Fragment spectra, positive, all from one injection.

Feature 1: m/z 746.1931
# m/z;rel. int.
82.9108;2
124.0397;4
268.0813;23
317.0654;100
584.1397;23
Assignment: Precursor loses C6H10O5 to 584.1397. Candidate ion formulas, none certain: C34H36NO18+ 0.77. If right, neutral C34H32O18, [M+NH4]+. If C34H36NO18+: peaks explained: 584.1397 C28H26NO13+, 317.0654 C16H13O7+, 268.0813 C12H14NO6+. Retention 4.2 min.

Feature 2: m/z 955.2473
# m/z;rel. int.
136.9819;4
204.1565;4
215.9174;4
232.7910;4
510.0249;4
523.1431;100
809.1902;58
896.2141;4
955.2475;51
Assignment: Likely formula C43H48O23 ([M+Na]+, ion C43H48NaO23+). Retention 4.3 min.

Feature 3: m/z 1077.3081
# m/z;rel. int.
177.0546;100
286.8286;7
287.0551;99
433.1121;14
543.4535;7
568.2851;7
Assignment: Likely formula C49H58O28 ([M+H-H2O]+, ion C49H57O27+). Likely class: Flavonoids. (p = 0.82). Retention 4.4 min.
Assigned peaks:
m/z 433.1121 C21H21O10+
m/z 287.0551 C15H11O6+
m/z 177.0546 C10H9O3+
Chance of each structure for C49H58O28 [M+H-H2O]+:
COc1cc(C=CC(=O)OCC2OC(Oc3cc(O)c4c(=O)c(OC5OC(COC6OC(C)C(O)C(O)C6O)C(OC6OC(CO)C(O)C(O)C6O)C(O)C5O)c(-c5ccc(O)cc5)oc4c3)C(O)C(O)C2O)ccc1O: 0.13
other: 0.87

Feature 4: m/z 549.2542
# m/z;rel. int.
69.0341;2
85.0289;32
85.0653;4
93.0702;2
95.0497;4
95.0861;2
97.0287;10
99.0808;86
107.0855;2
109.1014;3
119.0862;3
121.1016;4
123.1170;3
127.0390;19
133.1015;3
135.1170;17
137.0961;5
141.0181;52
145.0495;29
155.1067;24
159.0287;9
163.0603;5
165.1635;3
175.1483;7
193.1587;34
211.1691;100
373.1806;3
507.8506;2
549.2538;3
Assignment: [M+H]+ of C25H40O13; a weak lead is CC1=CC(=O)CC(C)(C)C1CCC(C)OC1OC(CO)C(O)C(O)C1OC1OC(C(=O)O)C(O)C(O)C1O or something close to it. (p = 0.50). Retention 4.5 min.
Assigned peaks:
m/z 549.2538 C25H41O13+ precursor
m/z 211.1691 C13H23O2+
m/z 193.1587 C13H21O+
m/z 175.1483 C13H19+
m/z 163.0603 C6H11O5+
m/z 159.0287 C6H7O5+
m/z 155.1067 C9H15O2+
m/z 141.0181 C6H5O4+
m/z 137.0961 C9H13O+
m/z 135.1170 C10H15+
m/z 127.0390 C6H7O3+
m/z 121.1016 C9H13+
m/z 99.0808 C6H11O+
m/z 97.0287 C5H5O2+
m/z 85.0653 C5H9O+
m/z 85.0289 C4H5O2+

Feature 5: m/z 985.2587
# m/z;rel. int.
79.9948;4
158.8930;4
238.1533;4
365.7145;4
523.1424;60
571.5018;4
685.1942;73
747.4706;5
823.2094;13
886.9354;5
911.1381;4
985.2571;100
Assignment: Likely formula C44H50O24 ([M+Na]+, ion C44H50NaO24+). (p = 0.74). Retention 4.5 min.
Chance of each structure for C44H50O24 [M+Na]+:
COc1cc(C=CC(=O)OCC2OC(OC3C(Oc4c(-c5ccc(O)c(OC)c5)oc5cc(OC6OC(C)C(O)C(O)C6O)cc(O)c5c4=O)OC(CO)C(O)C3O)C(O)C(O)C2O)ccc1O: 0.26
COc1cc(C=CC(=O)OCC2OC(Oc3c(-c4ccc(O)c(O)c4)oc4cc(OC5OC(C)C(O)C(O)C5O)cc(O)c4c3=O)C(OC3OC(C)C(O)C(O)C3O)C(O)C2O)cc(OC)c1O: 0.04
other: 0.70

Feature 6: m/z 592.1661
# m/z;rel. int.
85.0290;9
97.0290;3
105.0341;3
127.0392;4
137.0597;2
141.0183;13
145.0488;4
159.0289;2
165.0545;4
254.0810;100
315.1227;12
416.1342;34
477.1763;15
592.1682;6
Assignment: Ion formula probably C27H30NO14+. (p = 0.73). Retention 4.5 min.
Assigned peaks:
m/z 592.1682 C27H30NO14+ precursor
m/z 477.1763 C24H29O10+
m/z 416.1342 C21H22NO8+
m/z 315.1227 C18H19O5+
m/z 254.0810 C15H12NO3+
m/z 165.0545 C9H9O3+
m/z 141.0183 C6H5O4+
m/z 85.0290 C4H5O2+

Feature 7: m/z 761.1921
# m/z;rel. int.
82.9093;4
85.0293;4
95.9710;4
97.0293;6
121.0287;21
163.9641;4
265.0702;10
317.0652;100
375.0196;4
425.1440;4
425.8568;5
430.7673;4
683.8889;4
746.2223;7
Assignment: Ion formula probably C35H37O19+. (p = 0.63). Retention 4.5 min.
Assigned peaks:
m/z 375.0196 C13H11O13+
m/z 317.0652 C16H13O7+
m/z 265.0702 C13H13O6+
m/z 121.0287 C7H5O2+
m/z 97.0293 C5H5O2+
m/z 85.0293 C4H5O2+

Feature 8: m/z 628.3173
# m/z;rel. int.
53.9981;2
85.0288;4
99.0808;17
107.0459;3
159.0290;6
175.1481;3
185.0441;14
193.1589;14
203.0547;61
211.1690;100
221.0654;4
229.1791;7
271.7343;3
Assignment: Ion formula probably C27H50NO15+. This scan alone may not settle the call. (p = 0.73). Retention 4.7 min.
Assigned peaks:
m/z 229.1791 C13H25O3+
m/z 211.1690 C13H23O2+
m/z 203.0547 C8H11O6+
m/z 193.1589 C13H21O+
m/z 185.0441 C8H9O5+
m/z 159.0290 C6H7O5+
m/z 99.0808 C6H11O+

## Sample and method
Organism or sample type: Anthyllis vulneraria
MS platform: Orbitrap Fusion
Setting: botanical garden, adult live plants
Data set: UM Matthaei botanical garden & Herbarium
